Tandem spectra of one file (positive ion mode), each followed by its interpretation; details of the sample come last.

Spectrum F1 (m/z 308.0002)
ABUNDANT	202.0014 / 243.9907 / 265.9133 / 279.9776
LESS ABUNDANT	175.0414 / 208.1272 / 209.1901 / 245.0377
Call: Likely inorganic or metal-containing ion. This scan alone may not settle the call. Confidence 0.78. RT 3.8 min. CE 35.

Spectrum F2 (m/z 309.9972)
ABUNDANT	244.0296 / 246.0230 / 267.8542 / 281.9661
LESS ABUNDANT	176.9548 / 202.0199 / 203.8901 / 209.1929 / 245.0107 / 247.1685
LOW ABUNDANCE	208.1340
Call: Likely inorganic or metal-containing ion. This scan alone may not settle the call. Confidence 0.78. RT 3.8 min. CE 35.

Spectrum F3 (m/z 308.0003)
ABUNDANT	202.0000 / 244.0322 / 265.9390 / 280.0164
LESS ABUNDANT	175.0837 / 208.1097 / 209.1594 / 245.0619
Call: Likely inorganic or metal-containing ion. This scan alone may not settle the call. Confidence 0.78. RT 3.8 min. CE 35.

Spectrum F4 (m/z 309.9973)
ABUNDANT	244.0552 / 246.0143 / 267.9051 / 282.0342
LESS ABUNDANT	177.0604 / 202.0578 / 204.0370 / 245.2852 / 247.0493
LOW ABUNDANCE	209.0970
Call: Likely inorganic or metal-containing ion. This scan alone may not settle the call. Confidence 0.78. RT 3.8 min. CE 35.

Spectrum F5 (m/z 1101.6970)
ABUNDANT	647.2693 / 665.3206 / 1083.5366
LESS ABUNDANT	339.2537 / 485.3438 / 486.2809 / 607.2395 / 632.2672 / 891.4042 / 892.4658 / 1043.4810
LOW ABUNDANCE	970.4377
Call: Tentatively Aureobasidin A, CCC(C)C1NC(=O)C2CCCN2C(=O)C(Cc2ccccc2)N(C)C(=O)C(Cc2ccccc2)NC(=O)C(C(C)C)N(C)C(=O)C(C(C)CC)OC(=O)C(C(C)(C)O)N(C)C(=O)C(CC(C)C)NC(=O)C(C(C)C)N(C)C1=O or a related isomer (C60H92N8O11, [M+H]+). This scan alone may not settle the call. Confidence 0.52. RT 3.8 min. CE 35.
Possible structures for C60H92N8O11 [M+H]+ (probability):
Aureobasidin A, CCC(C)C1NC(=O)C2CCCN2C(=O)C(Cc2ccccc2)N(C)C(=O)C(Cc2ccccc2)NC(=O)C(C(C)C)N(C)C(=O)C(C(C)CC)OC(=O)C(C(C)(C)O)N(C)C(=O)C(CC(C)C)NC(=O)C(C(C)C)N(C)C1=O 52%
CCC(C)C1OC(=O)C(C(C)(C)O)N(C)C(=O)C(CC(C)C)NC(=O)C(C(C)C)N(C)C(=O)C(CC(C)C)NC(=O)C2CCCN2C(=O)C(Cc2ccccc2)N(C)C(=O)C(Cc2ccccc2)NC(=O)C(C(C)C)N(C)C1=O 5%
none of these 43%

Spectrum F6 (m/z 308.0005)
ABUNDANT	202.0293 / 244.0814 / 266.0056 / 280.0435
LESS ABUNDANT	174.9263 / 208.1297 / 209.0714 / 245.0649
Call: Likely inorganic or metal-containing ion. This scan alone may not settle the call. Confidence 0.78. RT 3.9 min. CE 35.

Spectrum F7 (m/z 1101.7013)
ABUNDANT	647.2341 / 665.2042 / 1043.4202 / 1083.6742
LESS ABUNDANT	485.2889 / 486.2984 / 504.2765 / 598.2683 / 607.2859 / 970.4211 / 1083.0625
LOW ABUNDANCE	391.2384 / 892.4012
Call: Tentatively Aureobasidin A, CCC(C)C1NC(=O)C2CCCN2C(=O)C(Cc2ccccc2)N(C)C(=O)C(Cc2ccccc2)NC(=O)C(C(C)C)N(C)C(=O)C(C(C)CC)OC(=O)C(C(C)(C)O)N(C)C(=O)C(CC(C)C)NC(=O)C(C(C)C)N(C)C1=O or a related isomer (C60H92N8O11, [M+H]+). This scan alone may not settle the call. Confidence 0.52. RT 3.9 min. CE 35.
Possible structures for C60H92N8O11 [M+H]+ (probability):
Aureobasidin A, CCC(C)C1NC(=O)C2CCCN2C(=O)C(Cc2ccccc2)N(C)C(=O)C(Cc2ccccc2)NC(=O)C(C(C)C)N(C)C(=O)C(C(C)CC)OC(=O)C(C(C)(C)O)N(C)C(=O)C(CC(C)C)NC(=O)C(C(C)C)N(C)C1=O 52%
CCC(C)C1OC(=O)C(C(C)(C)O)N(C)C(=O)C(CC(C)C)NC(=O)C(C(C)C)N(C)C(=O)C(CC(C)C)NC(=O)C2CCCN2C(=O)C(Cc2ccccc2)N(C)C(=O)C(Cc2ccccc2)NC(=O)C(C(C)C)N(C)C1=O 3%
none of these 45%
Assigned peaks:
647.2341 C33H35N4O10+

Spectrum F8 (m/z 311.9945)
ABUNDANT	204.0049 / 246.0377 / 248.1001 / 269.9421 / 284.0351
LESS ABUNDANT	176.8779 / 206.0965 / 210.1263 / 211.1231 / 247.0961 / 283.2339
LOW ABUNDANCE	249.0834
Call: Likely inorganic or metal-containing ion. This scan alone may not settle the call. Confidence 0.78. RT 3.9 min. CE 35.

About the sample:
Organism listed for the study: Brassica oleracea var. capitata
Acquired on: LTQ-FT (Thermo Fisher Scientific)
Sample: organism: Brassica oleracea var. capitata; tissue: leaf; cultivar: Satsuki Jouou
Project: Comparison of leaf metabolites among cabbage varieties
